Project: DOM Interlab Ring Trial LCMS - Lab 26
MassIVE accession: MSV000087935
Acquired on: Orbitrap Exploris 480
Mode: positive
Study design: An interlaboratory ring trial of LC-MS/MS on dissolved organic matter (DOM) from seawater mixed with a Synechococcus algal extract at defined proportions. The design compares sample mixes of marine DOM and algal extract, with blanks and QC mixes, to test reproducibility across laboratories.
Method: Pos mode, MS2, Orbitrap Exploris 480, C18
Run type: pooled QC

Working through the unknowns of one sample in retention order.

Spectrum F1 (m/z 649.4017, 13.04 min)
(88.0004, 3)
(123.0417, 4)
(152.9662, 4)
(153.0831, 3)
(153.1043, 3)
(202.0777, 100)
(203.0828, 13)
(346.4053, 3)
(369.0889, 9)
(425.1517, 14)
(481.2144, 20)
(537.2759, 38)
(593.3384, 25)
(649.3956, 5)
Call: Precursor loses C4H8 to 593.3384. Tentative formulas, best first: C40H58O5P+ (81% of fragment height). Top candidate: [M+H]+ of C40H57O5P. Assuming C40H58O5P+: assigned ions: 593.3384 C36H50O5P+, 537.2759 C32H42O5P+, 481.2144 C28H34O5P+, 425.1517 C24H26O5P+, 369.0889 C20H18O5P+.

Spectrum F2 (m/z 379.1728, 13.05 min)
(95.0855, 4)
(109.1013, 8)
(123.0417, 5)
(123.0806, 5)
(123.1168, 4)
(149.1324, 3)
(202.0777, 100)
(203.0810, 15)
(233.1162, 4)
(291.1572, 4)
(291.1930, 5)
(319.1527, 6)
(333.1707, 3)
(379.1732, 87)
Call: Ion formula probably C18H28NaO7+. Another ion of the same compound would help confirm this.
Assigned peaks: m/z 109.1013 C8H13+; m/z 123.0417 C5H8NaO2+; m/z 233.1162 C14H17O3+; m/z 291.1572 C15H24NaO4+ loss of C3H4O3; m/z 291.1930 C16H28NaO3+ loss of C2O4; m/z 379.1732 C18H28NaO7+ (precursor)

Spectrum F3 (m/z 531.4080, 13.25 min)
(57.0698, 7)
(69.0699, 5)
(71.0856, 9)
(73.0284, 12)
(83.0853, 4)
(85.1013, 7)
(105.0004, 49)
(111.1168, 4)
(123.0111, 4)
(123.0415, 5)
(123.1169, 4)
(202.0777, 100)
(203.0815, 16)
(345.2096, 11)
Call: The ion is C30H59O5S+.

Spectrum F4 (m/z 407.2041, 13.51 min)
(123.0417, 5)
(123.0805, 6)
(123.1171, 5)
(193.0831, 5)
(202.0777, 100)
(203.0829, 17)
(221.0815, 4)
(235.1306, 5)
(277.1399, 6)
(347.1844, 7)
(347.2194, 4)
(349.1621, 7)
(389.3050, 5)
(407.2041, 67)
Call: Ion formula probably C20H32NaO7+. Another ion of the same compound would help confirm this.
Assigned peaks: m/z 123.0417 C5H8NaO2+; m/z 123.1171 C9H15+; m/z 193.0831 C9H14NaO3+; m/z 221.0815 C12H13O4+; m/z 235.1306 C12H20NaO3+; m/z 347.1844 C20H27O5+ loss of H5NaO2; m/z 349.1621 C17H26NaO6+ loss of C3H6O; m/z 407.2041 C20H32NaO7+ (precursor)

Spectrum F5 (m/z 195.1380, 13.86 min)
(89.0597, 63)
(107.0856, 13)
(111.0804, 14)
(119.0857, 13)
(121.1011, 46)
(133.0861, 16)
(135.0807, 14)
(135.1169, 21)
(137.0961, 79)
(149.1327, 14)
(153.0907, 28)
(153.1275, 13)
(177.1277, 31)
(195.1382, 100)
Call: Ion C12H19O2+, likely [M+H]+ of C12H18O2; structure open.
Assigned peaks: m/z 107.0856 C8H11+ loss of C4H8O2; m/z 111.0804 C7H11O+ loss of C5H8O; m/z 119.0857 C9H11+ loss of C3H8O2; m/z 121.1011 C9H13+ loss of C3H6O2; m/z 135.0807 C9H11O+ loss of C3H8O; m/z 135.1169 C10H15+ loss of C2H4O2; m/z 137.0961 C9H13O+ loss of C3H6O; m/z 149.1327 C11H17+ loss of CH2O2; m/z 153.0907 C9H13O2+ loss of C3H6; m/z 153.1275 C10H17O+ loss of C2H2O; m/z 177.1277 C12H17O+ loss of H2O; m/z 195.1382 C12H19O2+ (precursor)

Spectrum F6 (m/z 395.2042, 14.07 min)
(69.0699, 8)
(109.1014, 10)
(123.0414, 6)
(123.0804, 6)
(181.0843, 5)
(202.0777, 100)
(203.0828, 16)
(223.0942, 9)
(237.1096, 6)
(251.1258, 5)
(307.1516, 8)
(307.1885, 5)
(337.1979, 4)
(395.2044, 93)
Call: Low-mass fragments fit 109.1014 C8H13+, 69.0699 C5H9+. Tentative formulas, best first: C19H32NaO7+ (93% of fragment height).

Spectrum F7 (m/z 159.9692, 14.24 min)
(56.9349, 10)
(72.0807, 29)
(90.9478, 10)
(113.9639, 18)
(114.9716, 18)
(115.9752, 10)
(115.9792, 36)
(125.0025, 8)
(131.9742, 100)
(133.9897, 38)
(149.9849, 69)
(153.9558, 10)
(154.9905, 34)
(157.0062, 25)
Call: Reads as inorganic or metal-containing ion.

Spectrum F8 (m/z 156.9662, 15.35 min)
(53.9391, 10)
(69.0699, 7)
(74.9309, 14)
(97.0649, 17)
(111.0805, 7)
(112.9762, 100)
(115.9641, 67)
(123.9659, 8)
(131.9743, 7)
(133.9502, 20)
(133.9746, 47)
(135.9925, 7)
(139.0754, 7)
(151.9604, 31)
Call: Reads as inorganic or metal-containing ion.

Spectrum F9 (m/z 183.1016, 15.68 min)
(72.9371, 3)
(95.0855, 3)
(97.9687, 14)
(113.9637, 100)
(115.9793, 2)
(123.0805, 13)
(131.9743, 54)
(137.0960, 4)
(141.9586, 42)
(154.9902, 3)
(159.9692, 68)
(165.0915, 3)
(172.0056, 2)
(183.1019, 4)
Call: Reads as inorganic or metal-containing ion. A better scan would help confirm this.

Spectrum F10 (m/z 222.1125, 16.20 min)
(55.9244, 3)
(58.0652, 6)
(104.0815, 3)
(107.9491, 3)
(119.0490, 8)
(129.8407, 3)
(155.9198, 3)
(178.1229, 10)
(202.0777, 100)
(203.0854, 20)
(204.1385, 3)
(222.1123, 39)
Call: Ion formula probably C12H16NO3+. Another ion of the same compound would help confirm this. Some main peaks are unassigned, so the spectrum may be mixed.

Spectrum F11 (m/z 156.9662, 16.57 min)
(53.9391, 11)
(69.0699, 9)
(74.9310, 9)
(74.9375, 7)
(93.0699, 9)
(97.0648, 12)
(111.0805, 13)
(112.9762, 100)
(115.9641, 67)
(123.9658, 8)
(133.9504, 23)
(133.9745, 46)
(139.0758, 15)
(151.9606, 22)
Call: Reads as inorganic or metal-containing ion.
